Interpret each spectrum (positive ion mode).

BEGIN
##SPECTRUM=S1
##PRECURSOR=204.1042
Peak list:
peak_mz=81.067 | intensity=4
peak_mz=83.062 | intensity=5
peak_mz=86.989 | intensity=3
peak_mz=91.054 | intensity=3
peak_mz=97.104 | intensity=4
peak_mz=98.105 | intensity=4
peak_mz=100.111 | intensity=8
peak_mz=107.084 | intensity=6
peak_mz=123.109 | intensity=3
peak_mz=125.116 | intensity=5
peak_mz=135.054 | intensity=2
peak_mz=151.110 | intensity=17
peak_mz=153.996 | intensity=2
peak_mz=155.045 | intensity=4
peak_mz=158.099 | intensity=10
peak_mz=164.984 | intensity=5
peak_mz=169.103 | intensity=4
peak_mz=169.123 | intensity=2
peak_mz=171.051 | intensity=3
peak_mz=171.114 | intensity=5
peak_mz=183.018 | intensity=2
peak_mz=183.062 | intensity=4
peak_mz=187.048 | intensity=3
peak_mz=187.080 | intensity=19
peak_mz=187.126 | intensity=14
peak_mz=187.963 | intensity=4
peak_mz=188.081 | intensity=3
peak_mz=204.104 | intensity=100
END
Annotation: Ion formula C9H18NO2S+; adduct and structure open. A better scan would help confirm this. Retention 2.9 min.

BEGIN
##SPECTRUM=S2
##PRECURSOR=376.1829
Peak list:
peak_mz=86.097 | intensity=4 | ion=C5H12N+
peak_mz=138.052 | intensity=3 | ion=C5H9NNaO2+
peak_mz=153.039 | intensity=3
peak_mz=161.067 | intensity=4
peak_mz=187.004 | intensity=3
peak_mz=194.132 | intensity=3
peak_mz=211.109 | intensity=3 | ion=C13H16NaO+ (C4H11N3O4 lost)
peak_mz=227.131 | intensity=3
peak_mz=229.111 | intensity=5
peak_mz=231.096 | intensity=6 | ion=C7H16N2NaO5+ (C10H11N lost)
peak_mz=234.124 | intensity=8
peak_mz=240.119 | intensity=3 | ion=C10H19NNaO4+ (C7H8N2O lost)
peak_mz=249.102 | intensity=5 | ion=C16H13N2O+ (CH14NNaO4 lost)
peak_mz=253.148 | intensity=4
peak_mz=255.159 | intensity=5 | ion=C14H23O4+ (C3H4N3NaO lost)
peak_mz=261.121 | intensity=7
peak_mz=279.132 | intensity=18
peak_mz=280.129 | intensity=5
peak_mz=343.177 | intensity=3
peak_mz=347.040 | intensity=3
peak_mz=358.168 | intensity=5
peak_mz=358.221 | intensity=3
peak_mz=361.136 | intensity=3
peak_mz=369.016 | intensity=4
peak_mz=374.128 | intensity=7
peak_mz=374.159 | intensity=6
peak_mz=374.658 | intensity=4
peak_mz=376.183 | intensity=100 | ion=C17H27N3NaO5+ precursor
END
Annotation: Tentative composition C17H27N3NaO5+. This ion alone may not settle the call. (p = 0.78). Retention 2.9 min.

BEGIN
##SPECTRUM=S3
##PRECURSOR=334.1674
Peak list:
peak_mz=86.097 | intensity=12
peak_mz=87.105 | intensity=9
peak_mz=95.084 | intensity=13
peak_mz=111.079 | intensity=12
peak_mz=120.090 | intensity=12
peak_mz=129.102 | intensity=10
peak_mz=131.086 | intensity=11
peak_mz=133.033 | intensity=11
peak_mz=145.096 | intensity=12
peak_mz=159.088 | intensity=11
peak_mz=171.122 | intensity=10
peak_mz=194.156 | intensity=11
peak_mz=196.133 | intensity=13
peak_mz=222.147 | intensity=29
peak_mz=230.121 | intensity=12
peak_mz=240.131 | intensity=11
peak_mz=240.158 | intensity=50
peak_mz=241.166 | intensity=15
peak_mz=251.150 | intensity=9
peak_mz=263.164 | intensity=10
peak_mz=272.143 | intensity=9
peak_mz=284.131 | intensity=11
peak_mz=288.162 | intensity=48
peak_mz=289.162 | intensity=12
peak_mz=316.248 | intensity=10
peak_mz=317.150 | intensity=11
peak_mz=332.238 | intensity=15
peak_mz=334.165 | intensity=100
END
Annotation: Formula candidates: C15H28NO5S+ (score 0.26, explains 60%). Mass differences fit CH2O2 to 288.162. Fragments with one fitting formula: 131.086 C10H11+, 129.102 C6H13N2O+, 86.097 C5H12N+. Retention 2.9 min.

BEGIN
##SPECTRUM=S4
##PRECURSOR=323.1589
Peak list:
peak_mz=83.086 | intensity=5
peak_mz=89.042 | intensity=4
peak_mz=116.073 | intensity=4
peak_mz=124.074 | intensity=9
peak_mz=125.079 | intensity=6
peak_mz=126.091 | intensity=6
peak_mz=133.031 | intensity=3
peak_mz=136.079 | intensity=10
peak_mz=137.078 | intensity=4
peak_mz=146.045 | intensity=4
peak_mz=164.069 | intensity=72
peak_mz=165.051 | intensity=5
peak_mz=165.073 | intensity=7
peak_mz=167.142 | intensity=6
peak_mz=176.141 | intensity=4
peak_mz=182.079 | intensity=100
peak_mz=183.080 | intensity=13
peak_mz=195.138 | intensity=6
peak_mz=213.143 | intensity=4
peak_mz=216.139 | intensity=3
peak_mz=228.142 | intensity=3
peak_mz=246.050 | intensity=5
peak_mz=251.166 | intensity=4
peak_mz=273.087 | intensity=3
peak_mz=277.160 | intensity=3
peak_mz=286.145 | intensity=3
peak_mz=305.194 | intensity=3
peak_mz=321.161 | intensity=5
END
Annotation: Tentative composition C16H23N2O5+. A better scan would help confirm this. Some main peaks are unassigned, so the spectrum may be mixed. Retention 2.8 min.

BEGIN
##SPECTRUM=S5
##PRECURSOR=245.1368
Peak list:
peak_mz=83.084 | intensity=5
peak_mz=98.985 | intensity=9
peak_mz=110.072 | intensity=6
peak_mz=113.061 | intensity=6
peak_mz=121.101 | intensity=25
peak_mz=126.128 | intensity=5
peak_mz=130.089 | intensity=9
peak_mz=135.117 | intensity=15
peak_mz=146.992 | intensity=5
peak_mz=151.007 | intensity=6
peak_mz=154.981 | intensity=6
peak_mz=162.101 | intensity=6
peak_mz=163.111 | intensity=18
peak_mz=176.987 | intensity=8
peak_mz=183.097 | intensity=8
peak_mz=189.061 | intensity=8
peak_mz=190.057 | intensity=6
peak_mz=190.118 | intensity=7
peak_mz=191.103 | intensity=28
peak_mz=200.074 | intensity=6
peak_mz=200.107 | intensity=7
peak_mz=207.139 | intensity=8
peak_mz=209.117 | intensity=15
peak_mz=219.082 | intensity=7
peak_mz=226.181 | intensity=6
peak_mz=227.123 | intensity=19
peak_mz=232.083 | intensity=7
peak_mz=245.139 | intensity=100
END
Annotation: Tentative composition C12H21O5+. A better scan would help confirm this. Retention 2.9 min.

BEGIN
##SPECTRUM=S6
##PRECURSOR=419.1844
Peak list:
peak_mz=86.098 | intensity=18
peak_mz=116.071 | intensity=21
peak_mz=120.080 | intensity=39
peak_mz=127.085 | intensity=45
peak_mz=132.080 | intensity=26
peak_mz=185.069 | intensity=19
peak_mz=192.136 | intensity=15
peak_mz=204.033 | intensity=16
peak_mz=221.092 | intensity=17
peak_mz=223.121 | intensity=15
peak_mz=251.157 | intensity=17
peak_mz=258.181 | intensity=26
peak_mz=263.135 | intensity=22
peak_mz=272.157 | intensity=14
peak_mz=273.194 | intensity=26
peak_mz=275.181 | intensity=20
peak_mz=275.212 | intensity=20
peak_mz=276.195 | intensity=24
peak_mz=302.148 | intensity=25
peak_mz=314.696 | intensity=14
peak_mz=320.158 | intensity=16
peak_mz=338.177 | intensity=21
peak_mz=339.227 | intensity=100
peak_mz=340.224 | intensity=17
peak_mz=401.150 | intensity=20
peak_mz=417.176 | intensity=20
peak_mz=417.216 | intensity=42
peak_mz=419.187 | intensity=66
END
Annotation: Mass differences fit SO3 to 339.227. Fragments with one fitting formula: 132.080 C9H10N+, 120.080 C8H10N+, 116.071 C5H10NO2+. Retention 2.8 min.

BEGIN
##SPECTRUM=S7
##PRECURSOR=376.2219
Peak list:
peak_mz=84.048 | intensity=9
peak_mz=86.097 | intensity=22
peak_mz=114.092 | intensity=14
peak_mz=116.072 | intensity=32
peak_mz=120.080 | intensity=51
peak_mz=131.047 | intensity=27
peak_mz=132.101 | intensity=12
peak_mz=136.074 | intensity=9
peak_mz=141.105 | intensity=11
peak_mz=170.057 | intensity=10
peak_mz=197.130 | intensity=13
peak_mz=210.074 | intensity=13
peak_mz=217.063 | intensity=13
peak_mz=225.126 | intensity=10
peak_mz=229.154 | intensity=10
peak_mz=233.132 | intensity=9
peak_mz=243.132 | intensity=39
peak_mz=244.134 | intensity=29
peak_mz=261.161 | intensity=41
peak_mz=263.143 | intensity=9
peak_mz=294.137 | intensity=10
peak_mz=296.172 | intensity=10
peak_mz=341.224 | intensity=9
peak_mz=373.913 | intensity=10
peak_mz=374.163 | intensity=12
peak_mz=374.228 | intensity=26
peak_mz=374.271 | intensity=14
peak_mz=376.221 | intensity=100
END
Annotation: Likely formula C20H29N3O4 ([M+H]+, ion C20H30N3O4+). Retention 2.7 min.

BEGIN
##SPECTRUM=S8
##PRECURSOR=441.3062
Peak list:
peak_mz=86.097 | intensity=6
peak_mz=116.069 | intensity=20
peak_mz=129.102 | intensity=3 | ion=C6H13N2O+
peak_mz=145.103 | intensity=3
peak_mz=168.136 | intensity=4
peak_mz=185.163 | intensity=9
peak_mz=186.168 | intensity=3
peak_mz=195.148 | intensity=21 | ion=C11H19N2O+
peak_mz=196.138 | intensity=5
peak_mz=199.145 | intensity=4
peak_mz=204.136 | intensity=2
peak_mz=213.120 | intensity=6
peak_mz=213.159 | intensity=6 | ion=C11H21N2O2+
peak_mz=215.140 | intensity=3
peak_mz=227.118 | intensity=4 | ion=C14H15N2O+
peak_mz=229.153 | intensity=13 | ion=C11H21N2O3+
peak_mz=230.113 | intensity=3 | ion=C9H16N3O4+
peak_mz=231.115 | intensity=3 | ion=C18H15+
peak_mz=269.106 | intensity=3
peak_mz=298.247 | intensity=14 | ion=C16H32N3O2+ (C6H9NO3 lost)
peak_mz=303.153 | intensity=3
peak_mz=310.666 | intensity=3
peak_mz=326.176 | intensity=3
peak_mz=326.246 | intensity=30
peak_mz=424.507 | intensity=3
peak_mz=439.151 | intensity=3
peak_mz=439.267 | intensity=3
peak_mz=441.307 | intensity=100 | ion=C22H41N4O5+ precursor
END
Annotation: Likely formula C22H40N4O5 ([M+H]+, ion C22H41N4O5+). (p = 0.70). Retention 2.8 min.

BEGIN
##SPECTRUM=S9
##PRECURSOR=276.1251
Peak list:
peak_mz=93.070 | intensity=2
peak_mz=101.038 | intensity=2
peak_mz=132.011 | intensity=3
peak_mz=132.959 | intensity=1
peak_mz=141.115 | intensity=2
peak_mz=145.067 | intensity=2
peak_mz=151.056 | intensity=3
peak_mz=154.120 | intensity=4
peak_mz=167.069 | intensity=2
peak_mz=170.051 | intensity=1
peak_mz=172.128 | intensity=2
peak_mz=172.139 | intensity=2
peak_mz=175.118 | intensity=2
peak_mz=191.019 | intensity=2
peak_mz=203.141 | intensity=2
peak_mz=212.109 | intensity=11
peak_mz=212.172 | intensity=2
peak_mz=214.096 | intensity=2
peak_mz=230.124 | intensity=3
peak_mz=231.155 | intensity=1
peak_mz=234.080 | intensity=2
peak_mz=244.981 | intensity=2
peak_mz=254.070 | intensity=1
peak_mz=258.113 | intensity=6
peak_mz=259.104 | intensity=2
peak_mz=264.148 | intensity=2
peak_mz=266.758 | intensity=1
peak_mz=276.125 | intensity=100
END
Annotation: Tentative composition C12H22NO4S+. A better scan would help confirm this. Retention 2.8 min.

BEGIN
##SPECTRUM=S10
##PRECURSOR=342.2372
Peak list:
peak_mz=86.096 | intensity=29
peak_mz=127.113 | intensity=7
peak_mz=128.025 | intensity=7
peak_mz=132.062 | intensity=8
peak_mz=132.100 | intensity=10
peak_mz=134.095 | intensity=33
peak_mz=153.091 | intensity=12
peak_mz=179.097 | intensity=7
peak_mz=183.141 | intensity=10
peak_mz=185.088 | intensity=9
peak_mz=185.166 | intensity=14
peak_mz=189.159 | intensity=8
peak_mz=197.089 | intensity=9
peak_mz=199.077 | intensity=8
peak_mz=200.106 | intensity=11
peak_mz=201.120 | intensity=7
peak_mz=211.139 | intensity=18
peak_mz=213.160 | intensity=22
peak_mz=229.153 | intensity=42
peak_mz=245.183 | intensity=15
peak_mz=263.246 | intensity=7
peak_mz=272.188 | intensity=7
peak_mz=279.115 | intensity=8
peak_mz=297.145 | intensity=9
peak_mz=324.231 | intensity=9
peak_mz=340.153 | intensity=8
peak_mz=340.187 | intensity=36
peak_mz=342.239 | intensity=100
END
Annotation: Tentative composition C17H32N3O4+. Retention 2.8 min.

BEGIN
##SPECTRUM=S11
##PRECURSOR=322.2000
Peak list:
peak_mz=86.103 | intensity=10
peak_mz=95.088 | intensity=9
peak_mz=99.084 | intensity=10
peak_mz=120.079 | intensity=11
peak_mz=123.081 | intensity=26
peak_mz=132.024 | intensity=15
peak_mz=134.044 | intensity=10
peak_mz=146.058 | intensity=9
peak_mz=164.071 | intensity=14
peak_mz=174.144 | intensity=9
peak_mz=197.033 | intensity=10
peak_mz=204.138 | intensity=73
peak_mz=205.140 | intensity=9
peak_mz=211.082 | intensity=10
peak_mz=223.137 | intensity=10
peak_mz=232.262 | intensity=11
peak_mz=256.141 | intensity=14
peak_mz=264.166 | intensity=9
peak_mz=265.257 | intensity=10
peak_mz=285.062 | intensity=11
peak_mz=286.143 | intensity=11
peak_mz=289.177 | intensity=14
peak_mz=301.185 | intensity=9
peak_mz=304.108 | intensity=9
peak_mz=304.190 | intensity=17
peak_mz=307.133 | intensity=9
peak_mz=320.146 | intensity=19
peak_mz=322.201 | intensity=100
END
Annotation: Likely formula C18H27NO4 ([M+H]+, ion C18H28NO4+). Retention 2.9 min.

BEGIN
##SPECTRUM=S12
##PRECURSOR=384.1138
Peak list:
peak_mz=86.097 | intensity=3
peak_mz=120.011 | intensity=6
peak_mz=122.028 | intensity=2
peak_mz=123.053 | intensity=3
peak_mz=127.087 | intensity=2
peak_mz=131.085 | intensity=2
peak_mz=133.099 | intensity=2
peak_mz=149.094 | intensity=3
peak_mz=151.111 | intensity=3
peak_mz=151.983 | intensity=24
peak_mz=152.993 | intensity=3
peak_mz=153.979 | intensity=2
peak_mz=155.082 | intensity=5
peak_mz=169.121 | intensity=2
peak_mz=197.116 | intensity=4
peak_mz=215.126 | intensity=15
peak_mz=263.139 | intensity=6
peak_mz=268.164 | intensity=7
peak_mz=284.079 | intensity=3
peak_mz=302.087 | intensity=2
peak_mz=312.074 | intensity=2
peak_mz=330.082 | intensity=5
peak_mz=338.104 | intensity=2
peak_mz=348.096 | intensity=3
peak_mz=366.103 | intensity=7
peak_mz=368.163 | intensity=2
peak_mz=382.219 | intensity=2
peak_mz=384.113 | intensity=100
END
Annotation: Formula candidates: C17H19N3NaO6+ (score 0.09, explains 78%). Mass differences fit H2O to 366.103, 3 H2O to 330.082. Fragments with one fitting formula: 131.085 C10H11+, 127.087 C6H11N2O+. Retention 2.7 min.

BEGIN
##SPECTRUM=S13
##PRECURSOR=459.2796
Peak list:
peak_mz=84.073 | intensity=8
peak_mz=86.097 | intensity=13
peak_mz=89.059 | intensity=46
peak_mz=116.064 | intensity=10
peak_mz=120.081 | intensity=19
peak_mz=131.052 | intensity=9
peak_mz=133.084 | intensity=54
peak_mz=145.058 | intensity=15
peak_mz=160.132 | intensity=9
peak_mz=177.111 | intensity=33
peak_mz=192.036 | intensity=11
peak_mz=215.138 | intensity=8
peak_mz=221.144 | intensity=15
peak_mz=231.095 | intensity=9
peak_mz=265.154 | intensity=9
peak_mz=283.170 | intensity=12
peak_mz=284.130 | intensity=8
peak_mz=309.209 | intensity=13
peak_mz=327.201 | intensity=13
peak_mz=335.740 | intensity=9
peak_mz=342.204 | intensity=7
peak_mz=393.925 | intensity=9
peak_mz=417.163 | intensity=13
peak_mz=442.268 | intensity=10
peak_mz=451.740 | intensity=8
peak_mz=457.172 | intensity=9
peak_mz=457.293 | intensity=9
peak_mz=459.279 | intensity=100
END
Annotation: Fragments with one fitting formula: 120.081 C8H10N+, 89.059 C4H9O2+, 86.097 C5H12N+. Retention 2.7 min.

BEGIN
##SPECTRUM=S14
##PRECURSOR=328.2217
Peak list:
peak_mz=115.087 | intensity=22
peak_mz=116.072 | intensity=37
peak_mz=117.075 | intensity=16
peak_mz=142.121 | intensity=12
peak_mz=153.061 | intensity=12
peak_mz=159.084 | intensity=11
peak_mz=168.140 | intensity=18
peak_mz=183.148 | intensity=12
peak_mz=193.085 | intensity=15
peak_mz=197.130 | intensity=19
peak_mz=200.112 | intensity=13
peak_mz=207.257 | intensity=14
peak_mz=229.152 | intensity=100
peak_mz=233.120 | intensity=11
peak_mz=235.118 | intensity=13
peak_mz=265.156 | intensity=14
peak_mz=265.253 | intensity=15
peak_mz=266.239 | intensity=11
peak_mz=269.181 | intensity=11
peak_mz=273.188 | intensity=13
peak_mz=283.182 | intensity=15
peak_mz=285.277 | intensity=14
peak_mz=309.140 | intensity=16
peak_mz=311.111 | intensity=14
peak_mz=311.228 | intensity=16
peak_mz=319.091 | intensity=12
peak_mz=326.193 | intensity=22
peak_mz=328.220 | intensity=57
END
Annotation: Ion formula C16H30N3O4+; adduct and structure open. A better scan would help confirm this. Retention 2.9 min.

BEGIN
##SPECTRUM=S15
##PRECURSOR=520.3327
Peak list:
peak_mz=86.095 | intensity=9
peak_mz=89.060 | intensity=27 | ion=C4H9O2+ (piece *CCOCCO)
peak_mz=103.042 | intensity=10
peak_mz=120.080 | intensity=5
peak_mz=130.062 | intensity=5
peak_mz=133.086 | intensity=24 | ion=C6H13O3+ (piece *CCOCCOCCO)
peak_mz=136.073 | intensity=13
peak_mz=158.062 | intensity=9
peak_mz=159.091 | intensity=8
peak_mz=177.114 | intensity=11 | ion=C11H15NO+•
peak_mz=201.112 | intensity=5 | ion=C10H17O4+
peak_mz=231.118 | intensity=6
peak_mz=274.064 | intensity=6
peak_mz=278.110 | intensity=6
peak_mz=318.107 | intensity=9
peak_mz=349.207 | intensity=5
peak_mz=372.224 | intensity=5
peak_mz=405.221 | intensity=6
peak_mz=476.738 | intensity=5
peak_mz=503.303 | intensity=66 | ion=C22H47O12+ (NH3 lost)
peak_mz=504.307 | intensity=23
peak_mz=505.168 | intensity=7
peak_mz=505.313 | intensity=11
peak_mz=517.208 | intensity=5
peak_mz=517.613 | intensity=5
peak_mz=518.239 | intensity=5
peak_mz=518.297 | intensity=6
peak_mz=520.330 | intensity=100 | ion=C22H50NO12+ precursor
END
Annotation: Likely undecaethylene glycol, OCCOCCOCCOCCOCCOCCOCCOCCOCCOCCOCCO (C22H46O12, [M+NH4]+). (p = 0.82). Retention 2.9 min.
Structure candidates for C22H46O12 [M+NH4]+, most likely first: 0.82 undecaethylene glycol, OCCOCCOCCOCCOCCOCCOCCOCCOCCOCCOCCO | 0.18 none of these

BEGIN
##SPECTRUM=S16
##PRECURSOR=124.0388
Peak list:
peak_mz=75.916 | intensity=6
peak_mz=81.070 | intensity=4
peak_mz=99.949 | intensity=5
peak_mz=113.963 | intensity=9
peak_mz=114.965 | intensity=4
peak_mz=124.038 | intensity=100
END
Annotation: Tentative composition C6H6NO2+. Retention 2.8 min.

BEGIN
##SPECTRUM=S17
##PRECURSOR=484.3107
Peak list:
peak_mz=86.098 | intensity=6
peak_mz=116.072 | intensity=3
peak_mz=129.101 | intensity=3 | ion=C6H13N2O+
peak_mz=136.074 | intensity=3 | ion=C6H8N4+•
peak_mz=141.100 | intensity=9
peak_mz=152.077 | intensity=2
peak_mz=157.134 | intensity=2 | ion=C8H17N2O+
peak_mz=169.096 | intensity=22 | ion=C8H13N2O2+
peak_mz=180.084 | intensity=2
peak_mz=183.146 | intensity=2
peak_mz=185.130 | intensity=5
peak_mz=187.113 | intensity=2
peak_mz=203.142 | intensity=6 | ion=C14H19O+
peak_mz=211.144 | intensity=15 | ion=C11H19N2O2+
peak_mz=213.120 | intensity=7 | ion=C8H15N5O2+•
peak_mz=254.187 | intensity=5
peak_mz=282.179 | intensity=18 | ion=C14H24N3O3+
peak_mz=283.181 | intensity=3
peak_mz=339.242 | intensity=2 | ion=C22H31N2O+ (CH11N3O5 lost)
peak_mz=341.150 | intensity=2
peak_mz=367.272 | intensity=4
peak_mz=371.230 | intensity=11
peak_mz=395.267 | intensity=6
peak_mz=409.016 | intensity=2
peak_mz=481.260 | intensity=9
peak_mz=482.224 | intensity=2
peak_mz=482.264 | intensity=4
peak_mz=484.312 | intensity=100 | ion=C23H42N5O6+ precursor
END
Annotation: Tentative composition C23H42N5O6+. (p = 0.65). Retention 2.8 min.
Structure candidates for C23H41N5O6 [M+H]+, most likely first: 0.06 CCC(C)C(NC(=O)C(C)NC(=O)C1CCCN1)C(=O)NC(C(=O)NC(C)C(=O)O)C(C)CC (in silico) | 0.04 CC(C)CC(N)C(=O)N1CCCC1C(=O)NC(C)C(=O)NC(CC(C)C)C(=O)NC(C)C(=O)O (in silico) | 0.03 CCC(C)C(N)C(=O)N1CCCC1C(=O)NC(C)C(=O)NC(CC(C)C)C(=O)NC(C)C(=O)O (in silico) | 0.87 none of these

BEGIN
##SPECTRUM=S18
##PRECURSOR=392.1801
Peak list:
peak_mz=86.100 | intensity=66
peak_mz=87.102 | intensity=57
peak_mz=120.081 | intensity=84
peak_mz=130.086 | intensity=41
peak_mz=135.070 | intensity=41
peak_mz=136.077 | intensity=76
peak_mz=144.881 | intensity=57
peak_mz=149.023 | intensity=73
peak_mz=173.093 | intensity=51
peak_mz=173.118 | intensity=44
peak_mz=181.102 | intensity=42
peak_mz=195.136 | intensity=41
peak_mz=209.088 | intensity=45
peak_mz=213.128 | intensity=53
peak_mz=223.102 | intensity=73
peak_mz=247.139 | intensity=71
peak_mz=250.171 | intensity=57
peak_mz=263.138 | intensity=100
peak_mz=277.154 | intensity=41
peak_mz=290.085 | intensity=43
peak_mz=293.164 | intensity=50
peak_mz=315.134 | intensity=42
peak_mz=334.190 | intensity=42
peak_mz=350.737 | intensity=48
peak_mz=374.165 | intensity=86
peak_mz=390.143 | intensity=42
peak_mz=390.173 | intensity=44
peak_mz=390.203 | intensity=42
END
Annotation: Tentative composition C19H26N3O6+. A better scan would help confirm this. Retention 2.7 min.

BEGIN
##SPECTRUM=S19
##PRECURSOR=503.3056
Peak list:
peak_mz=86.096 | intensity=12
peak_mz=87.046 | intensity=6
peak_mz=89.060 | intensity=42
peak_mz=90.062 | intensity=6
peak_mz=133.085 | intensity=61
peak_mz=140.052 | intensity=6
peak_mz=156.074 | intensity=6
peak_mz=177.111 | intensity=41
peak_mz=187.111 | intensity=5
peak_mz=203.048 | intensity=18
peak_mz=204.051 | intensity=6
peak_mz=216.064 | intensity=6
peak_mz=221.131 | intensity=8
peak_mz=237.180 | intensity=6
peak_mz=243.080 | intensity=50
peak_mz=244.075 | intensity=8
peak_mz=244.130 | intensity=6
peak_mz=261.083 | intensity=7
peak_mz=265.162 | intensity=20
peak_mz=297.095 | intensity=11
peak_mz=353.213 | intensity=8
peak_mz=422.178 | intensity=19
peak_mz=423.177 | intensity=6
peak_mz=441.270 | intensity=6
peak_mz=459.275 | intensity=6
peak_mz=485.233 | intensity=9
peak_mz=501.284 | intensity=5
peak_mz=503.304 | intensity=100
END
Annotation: Fragments with one fitting formula: 89.060 C4H9O2+, 86.096 C5H12N+. Retention 2.8 min.

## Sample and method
Organism: Mus musculus
Instrument: maXis
Health: obese only
Antibiotics: none
Time: 6 months
Method: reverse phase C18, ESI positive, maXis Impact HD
Treatment: high-fat diet
Material: feces
Strain: C57Bl/6
Genotype: wild type
Extract: ethanol-water (9:1)
Study: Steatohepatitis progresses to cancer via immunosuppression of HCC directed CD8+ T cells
